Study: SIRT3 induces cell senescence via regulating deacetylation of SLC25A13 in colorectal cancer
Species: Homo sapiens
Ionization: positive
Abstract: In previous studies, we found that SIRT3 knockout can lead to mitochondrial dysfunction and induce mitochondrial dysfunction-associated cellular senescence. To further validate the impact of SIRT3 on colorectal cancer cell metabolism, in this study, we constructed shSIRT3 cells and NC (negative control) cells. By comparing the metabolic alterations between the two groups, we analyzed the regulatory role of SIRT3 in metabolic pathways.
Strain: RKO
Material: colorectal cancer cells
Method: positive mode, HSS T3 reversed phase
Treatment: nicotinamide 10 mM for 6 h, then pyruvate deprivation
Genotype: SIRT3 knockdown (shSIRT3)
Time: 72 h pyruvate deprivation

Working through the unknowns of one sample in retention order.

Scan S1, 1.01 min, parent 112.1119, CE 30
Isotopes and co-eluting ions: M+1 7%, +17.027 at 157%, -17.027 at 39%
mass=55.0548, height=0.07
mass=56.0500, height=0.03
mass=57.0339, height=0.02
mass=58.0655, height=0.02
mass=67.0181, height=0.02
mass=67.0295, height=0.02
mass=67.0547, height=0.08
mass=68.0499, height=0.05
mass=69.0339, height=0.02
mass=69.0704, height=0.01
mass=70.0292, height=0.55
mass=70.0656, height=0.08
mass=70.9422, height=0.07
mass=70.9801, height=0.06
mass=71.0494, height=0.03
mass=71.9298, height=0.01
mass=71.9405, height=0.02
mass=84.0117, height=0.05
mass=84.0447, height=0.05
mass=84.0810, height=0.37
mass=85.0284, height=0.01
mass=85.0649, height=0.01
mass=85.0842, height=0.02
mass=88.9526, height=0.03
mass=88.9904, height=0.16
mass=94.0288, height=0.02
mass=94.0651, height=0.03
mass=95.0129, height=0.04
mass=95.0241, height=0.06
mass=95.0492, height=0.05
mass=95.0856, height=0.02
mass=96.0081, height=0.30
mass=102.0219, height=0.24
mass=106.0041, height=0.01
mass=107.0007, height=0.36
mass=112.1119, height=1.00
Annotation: Ion formula probably C7H14N+. Another ion of the same compound would help confirm this.

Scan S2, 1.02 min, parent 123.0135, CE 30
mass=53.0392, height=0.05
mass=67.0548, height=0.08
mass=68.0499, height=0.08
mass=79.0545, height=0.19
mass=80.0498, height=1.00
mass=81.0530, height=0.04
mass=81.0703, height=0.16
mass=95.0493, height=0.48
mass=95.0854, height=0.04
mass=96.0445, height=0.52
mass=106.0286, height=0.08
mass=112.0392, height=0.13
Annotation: No annotation. The spectrum may be mixed.

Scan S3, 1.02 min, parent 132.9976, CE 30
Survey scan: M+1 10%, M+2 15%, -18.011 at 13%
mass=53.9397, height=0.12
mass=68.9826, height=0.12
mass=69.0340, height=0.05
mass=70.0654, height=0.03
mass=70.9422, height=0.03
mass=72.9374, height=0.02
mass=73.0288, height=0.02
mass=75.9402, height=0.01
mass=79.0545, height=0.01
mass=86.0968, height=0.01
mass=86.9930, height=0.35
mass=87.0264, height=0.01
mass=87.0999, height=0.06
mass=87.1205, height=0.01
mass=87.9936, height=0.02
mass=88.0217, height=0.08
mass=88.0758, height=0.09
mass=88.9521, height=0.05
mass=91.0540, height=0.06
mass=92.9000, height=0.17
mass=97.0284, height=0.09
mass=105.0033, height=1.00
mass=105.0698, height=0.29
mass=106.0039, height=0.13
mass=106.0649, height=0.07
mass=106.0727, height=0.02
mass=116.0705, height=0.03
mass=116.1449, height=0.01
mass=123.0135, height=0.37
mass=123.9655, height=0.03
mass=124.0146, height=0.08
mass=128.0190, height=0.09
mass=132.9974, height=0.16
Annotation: Reads as magnesium adduct ion (MgC2H5O5+). Estimated probability 0.64.

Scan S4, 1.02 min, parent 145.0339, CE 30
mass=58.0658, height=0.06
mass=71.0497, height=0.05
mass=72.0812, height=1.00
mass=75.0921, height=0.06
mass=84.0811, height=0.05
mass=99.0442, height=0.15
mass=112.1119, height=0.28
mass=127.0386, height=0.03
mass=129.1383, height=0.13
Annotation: By mass alone: 99.0442 C5H7O2+. The spectrum may be mixed.

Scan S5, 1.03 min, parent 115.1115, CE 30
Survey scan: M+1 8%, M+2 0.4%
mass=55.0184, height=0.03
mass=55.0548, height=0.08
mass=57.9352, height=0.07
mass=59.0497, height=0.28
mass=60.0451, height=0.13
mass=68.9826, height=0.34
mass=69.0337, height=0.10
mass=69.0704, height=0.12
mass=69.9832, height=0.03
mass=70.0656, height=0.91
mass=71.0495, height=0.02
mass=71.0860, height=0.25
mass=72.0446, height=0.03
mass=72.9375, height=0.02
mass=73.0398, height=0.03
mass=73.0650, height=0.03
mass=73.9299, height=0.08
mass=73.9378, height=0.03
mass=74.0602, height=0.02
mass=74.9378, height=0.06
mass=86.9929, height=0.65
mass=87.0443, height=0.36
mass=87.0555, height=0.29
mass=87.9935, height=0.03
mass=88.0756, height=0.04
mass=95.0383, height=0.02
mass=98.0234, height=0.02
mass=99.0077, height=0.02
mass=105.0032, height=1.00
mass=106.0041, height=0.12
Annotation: Mass differences fit C2H6O to 69.0704, C4H8 to 59.0497. By mass alone: 71.0860 C5H11+, 70.0656 C4H8N+, 69.0704 C5H9+, 55.0548 C4H7+.

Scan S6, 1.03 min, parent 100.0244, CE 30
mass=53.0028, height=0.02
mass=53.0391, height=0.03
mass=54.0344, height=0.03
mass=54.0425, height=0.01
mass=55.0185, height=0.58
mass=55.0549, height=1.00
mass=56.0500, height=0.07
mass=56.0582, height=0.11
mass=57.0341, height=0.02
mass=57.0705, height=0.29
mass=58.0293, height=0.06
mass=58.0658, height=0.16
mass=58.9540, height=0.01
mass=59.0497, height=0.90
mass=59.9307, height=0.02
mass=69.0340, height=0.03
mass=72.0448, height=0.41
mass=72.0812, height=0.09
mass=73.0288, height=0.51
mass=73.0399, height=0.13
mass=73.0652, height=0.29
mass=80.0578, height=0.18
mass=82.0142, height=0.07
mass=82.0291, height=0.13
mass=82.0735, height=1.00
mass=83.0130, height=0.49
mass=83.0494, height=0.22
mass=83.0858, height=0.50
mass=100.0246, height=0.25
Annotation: No confident match or formula. The spectrum may be mixed.

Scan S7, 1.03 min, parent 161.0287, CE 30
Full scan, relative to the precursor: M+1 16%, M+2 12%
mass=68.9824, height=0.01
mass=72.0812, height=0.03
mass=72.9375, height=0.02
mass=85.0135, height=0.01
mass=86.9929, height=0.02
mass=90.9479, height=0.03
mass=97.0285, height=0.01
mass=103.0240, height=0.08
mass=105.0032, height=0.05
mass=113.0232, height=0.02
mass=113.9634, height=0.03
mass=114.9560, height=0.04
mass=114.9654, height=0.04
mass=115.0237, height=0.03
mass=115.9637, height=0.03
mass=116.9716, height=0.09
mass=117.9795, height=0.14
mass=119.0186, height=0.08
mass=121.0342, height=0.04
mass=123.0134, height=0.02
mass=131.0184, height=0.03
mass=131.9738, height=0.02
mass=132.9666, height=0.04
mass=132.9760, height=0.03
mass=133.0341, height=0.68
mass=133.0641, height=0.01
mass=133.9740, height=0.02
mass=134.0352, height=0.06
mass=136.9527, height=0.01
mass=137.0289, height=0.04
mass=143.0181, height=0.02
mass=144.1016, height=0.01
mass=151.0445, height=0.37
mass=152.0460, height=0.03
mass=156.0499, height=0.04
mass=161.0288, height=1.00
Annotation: Reads as magnesium adduct ion (MgC4H9O5+). Estimated probability 0.71.

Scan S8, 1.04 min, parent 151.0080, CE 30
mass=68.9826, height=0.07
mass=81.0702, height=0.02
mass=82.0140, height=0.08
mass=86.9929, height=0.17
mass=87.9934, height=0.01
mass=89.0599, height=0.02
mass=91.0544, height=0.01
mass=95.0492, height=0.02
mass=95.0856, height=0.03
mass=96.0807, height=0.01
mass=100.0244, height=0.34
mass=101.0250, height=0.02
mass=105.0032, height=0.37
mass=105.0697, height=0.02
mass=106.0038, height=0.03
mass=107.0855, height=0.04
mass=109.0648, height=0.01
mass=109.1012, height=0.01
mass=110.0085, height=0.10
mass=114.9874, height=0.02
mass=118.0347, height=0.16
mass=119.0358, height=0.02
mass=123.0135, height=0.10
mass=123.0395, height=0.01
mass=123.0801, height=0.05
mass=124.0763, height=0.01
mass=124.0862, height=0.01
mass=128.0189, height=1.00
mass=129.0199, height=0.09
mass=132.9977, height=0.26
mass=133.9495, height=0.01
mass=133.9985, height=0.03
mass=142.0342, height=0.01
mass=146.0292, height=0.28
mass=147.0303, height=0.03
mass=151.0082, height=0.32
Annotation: Reads as magnesium adduct ion (MgC3H6NO3Na+). Estimated probability 0.81. The spectrum may be mixed.

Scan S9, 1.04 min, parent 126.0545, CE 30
mass=53.0392, height=0.15 = C4H5+ loss of C2H3NO2
mass=53.9396, height=0.01
mass=55.0184, height=0.14 = C3H3O+ loss of C3H5NO
mass=55.0547, height=0.05 = C4H7+ loss of C2HNO2
mass=56.0499, height=0.02
mass=57.0339, height=0.05 = C3H5O+ loss of C3H3NO
mass=67.0547, height=0.03
mass=68.9826, height=0.11
mass=69.0340, height=0.02
mass=70.0654, height=0.05 = C4H8N+ loss of C2O2
mass=71.0496, height=0.18 = C4H7O+ loss of C2HNO
mass=80.0497, height=0.21 = C5H6N+ loss of CH2O2
mass=81.0338, height=0.35 = C5H5O+ loss of CH3NO
mass=81.0702, height=0.07
mass=82.0653, height=0.02
mass=84.0446, height=0.17 = C4H6NO+ loss of C2H2O
mass=84.0810, height=0.02
mass=84.9599, height=0.02
mass=85.0285, height=0.02
mass=85.0651, height=0.02
mass=86.9930, height=0.26
mass=98.0236, height=0.01
mass=98.0601, height=0.11 = C5H8NO+ loss of CO
mass=99.0292, height=0.11
mass=99.0442, height=0.13 = C5H7O2+ loss of HCN
mass=105.0033, height=0.42
mass=107.9503, height=0.01
mass=108.0442, height=0.46 = C6H6NO+ loss of H2O
mass=109.0283, height=0.76 = C6H5O2+ loss of NH3
mass=109.0650, height=0.01
mass=109.1008, height=0.05
mass=110.0234, height=0.08 = C5H4NO2+ loss of CH4
mass=117.0395, height=1.00
mass=121.9930, height=0.03
mass=123.0133, height=0.10
mass=126.0547, height=0.64 = C6H8NO2+ precursor
Annotation: Ion formula probably C6H8NO2+. Estimated probability 0.54. The spectrum may be mixed.

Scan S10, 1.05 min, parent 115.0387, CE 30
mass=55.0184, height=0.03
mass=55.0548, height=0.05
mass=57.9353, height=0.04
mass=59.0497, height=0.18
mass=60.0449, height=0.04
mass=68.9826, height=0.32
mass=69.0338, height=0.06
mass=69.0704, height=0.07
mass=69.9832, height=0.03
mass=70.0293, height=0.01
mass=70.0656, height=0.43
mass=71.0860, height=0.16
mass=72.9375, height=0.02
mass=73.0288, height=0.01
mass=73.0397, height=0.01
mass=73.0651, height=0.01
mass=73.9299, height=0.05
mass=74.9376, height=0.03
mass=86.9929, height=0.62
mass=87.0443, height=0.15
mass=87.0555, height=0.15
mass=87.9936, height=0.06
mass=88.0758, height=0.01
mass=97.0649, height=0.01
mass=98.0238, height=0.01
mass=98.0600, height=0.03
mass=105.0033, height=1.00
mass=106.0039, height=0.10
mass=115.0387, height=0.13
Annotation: By mass alone: 87.0443 C4H7O2+, 69.0338 C4H5O+. The spectrum may be mixed.

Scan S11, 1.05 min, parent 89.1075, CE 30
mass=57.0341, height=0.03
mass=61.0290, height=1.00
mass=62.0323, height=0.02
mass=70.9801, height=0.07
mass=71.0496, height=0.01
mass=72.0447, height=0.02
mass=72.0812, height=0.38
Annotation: Mass differences fit NH3 to 72.0812. By mass alone: 72.0812 C4H10N+. The spectrum may be mixed.

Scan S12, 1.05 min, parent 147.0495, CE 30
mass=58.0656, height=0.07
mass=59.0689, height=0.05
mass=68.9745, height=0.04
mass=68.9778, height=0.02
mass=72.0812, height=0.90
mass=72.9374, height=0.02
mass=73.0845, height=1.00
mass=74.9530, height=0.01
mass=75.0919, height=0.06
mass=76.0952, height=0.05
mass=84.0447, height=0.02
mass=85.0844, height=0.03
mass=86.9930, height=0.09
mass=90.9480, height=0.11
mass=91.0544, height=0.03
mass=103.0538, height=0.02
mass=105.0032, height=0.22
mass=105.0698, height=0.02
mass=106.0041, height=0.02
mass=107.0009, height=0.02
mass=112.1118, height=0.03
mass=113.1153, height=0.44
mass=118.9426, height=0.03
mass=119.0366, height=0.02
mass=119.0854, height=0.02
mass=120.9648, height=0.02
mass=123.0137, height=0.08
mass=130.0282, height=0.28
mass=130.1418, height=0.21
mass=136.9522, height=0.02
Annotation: Unknown. The spectrum may be mixed.

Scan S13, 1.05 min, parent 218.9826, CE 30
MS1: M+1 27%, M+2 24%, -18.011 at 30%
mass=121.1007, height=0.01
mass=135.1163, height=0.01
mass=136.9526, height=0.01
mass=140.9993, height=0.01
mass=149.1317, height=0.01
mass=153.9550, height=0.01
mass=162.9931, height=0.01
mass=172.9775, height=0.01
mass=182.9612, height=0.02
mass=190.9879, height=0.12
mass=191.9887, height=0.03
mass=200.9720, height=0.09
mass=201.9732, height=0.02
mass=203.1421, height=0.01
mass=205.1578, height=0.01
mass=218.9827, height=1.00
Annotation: Mass differences fit H2O to 200.9720, CO to 190.9879, 2 H2O to 182.9612.

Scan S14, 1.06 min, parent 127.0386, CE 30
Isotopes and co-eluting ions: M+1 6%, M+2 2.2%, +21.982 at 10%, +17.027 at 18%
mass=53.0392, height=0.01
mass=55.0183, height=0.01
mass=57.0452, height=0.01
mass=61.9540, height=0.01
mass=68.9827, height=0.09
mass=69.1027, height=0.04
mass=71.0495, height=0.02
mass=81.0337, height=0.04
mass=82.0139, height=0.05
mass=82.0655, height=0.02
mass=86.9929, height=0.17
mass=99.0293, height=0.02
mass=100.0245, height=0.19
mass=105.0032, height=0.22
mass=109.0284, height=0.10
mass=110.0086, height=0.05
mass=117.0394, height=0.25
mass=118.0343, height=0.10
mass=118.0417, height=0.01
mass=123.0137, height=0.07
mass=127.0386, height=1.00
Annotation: Ion formula probably C6H7O3+.

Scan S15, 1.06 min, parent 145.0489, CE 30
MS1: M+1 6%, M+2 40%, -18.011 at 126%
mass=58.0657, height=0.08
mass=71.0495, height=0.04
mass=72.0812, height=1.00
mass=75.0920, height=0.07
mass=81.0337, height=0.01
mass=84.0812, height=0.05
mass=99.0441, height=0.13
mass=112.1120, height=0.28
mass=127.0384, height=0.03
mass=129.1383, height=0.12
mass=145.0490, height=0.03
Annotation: Composition C6H9O4+; not identified further. A better scan would help confirm this. Much of the strong signal is not assigned to this ion.

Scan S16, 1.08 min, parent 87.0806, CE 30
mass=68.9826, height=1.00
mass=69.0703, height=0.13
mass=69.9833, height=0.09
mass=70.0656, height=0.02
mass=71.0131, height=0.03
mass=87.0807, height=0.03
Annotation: By mass alone: 69.0703 C5H9+. The spectrum may be mixed.
